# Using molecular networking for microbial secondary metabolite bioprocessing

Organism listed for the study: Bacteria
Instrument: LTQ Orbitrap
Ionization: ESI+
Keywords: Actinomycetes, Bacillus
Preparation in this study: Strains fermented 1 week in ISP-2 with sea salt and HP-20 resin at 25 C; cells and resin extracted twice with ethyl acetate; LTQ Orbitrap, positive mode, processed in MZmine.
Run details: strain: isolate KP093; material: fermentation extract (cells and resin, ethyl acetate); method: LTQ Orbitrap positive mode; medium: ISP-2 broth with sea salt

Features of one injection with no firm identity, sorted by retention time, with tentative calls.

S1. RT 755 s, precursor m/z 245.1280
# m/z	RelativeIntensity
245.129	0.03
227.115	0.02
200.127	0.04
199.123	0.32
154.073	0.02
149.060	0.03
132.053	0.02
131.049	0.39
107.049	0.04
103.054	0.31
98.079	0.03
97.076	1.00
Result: Fragments with one fitting formula: 103.054 C8H7+, 97.076 C5H9N2+. Formula: undetermined. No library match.

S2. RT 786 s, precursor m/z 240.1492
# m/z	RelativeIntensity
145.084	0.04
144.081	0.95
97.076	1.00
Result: Fragments with one fitting formula: 144.081 C10H10N+, 97.076 C5H9N2+. Formula: undetermined. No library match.

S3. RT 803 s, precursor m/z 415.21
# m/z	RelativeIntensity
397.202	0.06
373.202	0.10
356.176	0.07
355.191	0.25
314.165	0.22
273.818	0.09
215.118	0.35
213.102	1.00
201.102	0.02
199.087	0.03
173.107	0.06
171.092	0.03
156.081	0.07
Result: Fragments with one fitting formula: 173.107 C11H13N2+, 156.081 C11H10N+. Formula: undetermined. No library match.

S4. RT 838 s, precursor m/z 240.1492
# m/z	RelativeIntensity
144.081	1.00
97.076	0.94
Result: Fragments with one fitting formula: 144.081 C10H10N+, 97.076 C5H9N2+. Formula: undetermined. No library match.

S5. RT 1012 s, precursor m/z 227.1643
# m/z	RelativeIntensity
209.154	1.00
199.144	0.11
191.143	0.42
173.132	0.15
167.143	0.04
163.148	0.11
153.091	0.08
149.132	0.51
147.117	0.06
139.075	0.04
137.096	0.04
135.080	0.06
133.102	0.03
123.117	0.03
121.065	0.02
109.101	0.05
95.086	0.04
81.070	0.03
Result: Fragments with one fitting formula: 163.148 C12H19+, 153.091 C9H13O2+, 149.132 C11H17+. Formula: undetermined. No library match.

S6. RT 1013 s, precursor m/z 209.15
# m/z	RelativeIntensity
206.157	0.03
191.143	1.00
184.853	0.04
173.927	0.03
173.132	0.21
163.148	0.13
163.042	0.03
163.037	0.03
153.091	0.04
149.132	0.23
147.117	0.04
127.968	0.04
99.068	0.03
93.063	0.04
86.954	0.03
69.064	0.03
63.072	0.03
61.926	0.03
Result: Formula: undetermined. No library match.

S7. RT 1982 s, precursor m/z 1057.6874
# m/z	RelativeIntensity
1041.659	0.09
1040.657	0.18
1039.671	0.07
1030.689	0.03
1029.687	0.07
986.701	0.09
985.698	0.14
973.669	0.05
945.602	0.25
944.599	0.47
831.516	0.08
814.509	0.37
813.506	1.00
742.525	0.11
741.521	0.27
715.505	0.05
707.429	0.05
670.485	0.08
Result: Formula: undetermined. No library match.

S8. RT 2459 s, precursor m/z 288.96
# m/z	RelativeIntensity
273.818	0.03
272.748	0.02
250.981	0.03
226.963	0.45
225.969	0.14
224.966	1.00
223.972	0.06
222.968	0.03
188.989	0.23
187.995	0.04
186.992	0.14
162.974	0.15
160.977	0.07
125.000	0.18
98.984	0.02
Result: Reads as inorganic or metal-containing ion. (p = 0.80)
